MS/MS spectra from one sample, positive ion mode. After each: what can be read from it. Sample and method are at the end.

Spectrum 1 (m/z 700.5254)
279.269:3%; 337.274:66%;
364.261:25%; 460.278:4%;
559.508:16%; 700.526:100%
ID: Fragment formulas: 559.508 C37H67O3+, 337.274 C21H37O3+, 279.269 C19H35O+. A weak lead: PE O-34:3, C39H74NO7P, [M+H]+. Confidence 0.58. Elutes at 6.8 min.

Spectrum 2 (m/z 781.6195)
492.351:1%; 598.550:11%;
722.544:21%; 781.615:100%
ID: Ion C43H87N2NaO6P+, likely [M+Na]+ of C43H87N2O6P; structure open. Class: Sphingolipids. Confidence 0.90. Elutes at 7.2 min.

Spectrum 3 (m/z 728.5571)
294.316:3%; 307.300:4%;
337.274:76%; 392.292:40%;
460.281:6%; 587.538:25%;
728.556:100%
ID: A weak lead: PE O-36:3, C41H78NO7P, [M+H]+. Confidence 0.52. Elutes at 7.4 min.

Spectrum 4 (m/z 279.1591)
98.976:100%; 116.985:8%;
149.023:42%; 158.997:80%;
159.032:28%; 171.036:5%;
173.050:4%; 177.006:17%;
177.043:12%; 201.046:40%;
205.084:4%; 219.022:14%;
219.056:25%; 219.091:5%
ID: Likely calcium adduct ion: CaC10H27N2O4+. Confidence 0.73. Elutes at 7.5 min.

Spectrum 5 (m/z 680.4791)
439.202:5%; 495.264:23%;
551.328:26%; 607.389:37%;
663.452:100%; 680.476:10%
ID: Assigned ions: 663.452 C42H64O4P+, 607.389 C38H56O4P+, 551.328 C34H48O4P+. [M+NH4]+ of C42H63O4P; probably Tris(2,4-di-tert-butylphenyl)phosphate, CC(C)(C)c1ccc(OP(=O)(Oc2ccc(C(C)(C)C)cc2C(C)(C)C)Oc2ccc(C(C)(C)C)cc2C(C)(C)C)c(C(C)(C)C)c1 or a near isomer. Class: Organic phosphoric acids and derivatives. Confidence 0.78. Elutes at 7.6 min.
Ranked candidates for C42H63O4P [M+NH4]+: Tris(2,4-di-tert-butylphenyl)phosphate, CC(C)(C)c1ccc(OP(=O)(Oc2ccc(C(C)(C)C)cc2C(C)(C)C)Oc2ccc(C(C)(C)C)cc2C(C)(C)C)c(C(C)(C)C)c1 (0.39); tris(3,5-ditert-butylphenyl) phosphate, CC(C)(C)c1cc(OP(=O)(Oc2cc(C(C)(C)C)cc(C(C)(C)C)c2)Oc2cc(C(C)(C)C)cc(C(C)(C)C)c2)cc(C(C)(C)C)c1 (0.04); something else (0.57)

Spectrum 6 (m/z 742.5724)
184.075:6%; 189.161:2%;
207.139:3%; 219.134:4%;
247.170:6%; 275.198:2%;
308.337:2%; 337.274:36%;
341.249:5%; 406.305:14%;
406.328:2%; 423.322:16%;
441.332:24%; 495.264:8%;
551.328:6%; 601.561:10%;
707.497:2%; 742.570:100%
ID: Peaks explained: 441.332 C22H50O6P+, 423.322 C22H48O5P+, 337.274 C21H37O3+. Tentative composition C42H81NO7P+. Class: Glycerophospholipids. Confidence 0.79. Elutes at 7.6 min.

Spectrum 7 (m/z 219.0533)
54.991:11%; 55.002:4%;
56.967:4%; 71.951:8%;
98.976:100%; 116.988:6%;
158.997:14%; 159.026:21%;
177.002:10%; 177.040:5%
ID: Reads as metal adduct ion. Confidence 0.60. Elutes at 7.7 min.

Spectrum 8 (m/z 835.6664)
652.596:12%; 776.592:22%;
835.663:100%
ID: Probably SM 44:5;O2, C49H92N2O6P, as [M]+. Confidence 0.78. Elutes at 7.7 min.

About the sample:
Sample metadata: run type: pooled QC
Dataset: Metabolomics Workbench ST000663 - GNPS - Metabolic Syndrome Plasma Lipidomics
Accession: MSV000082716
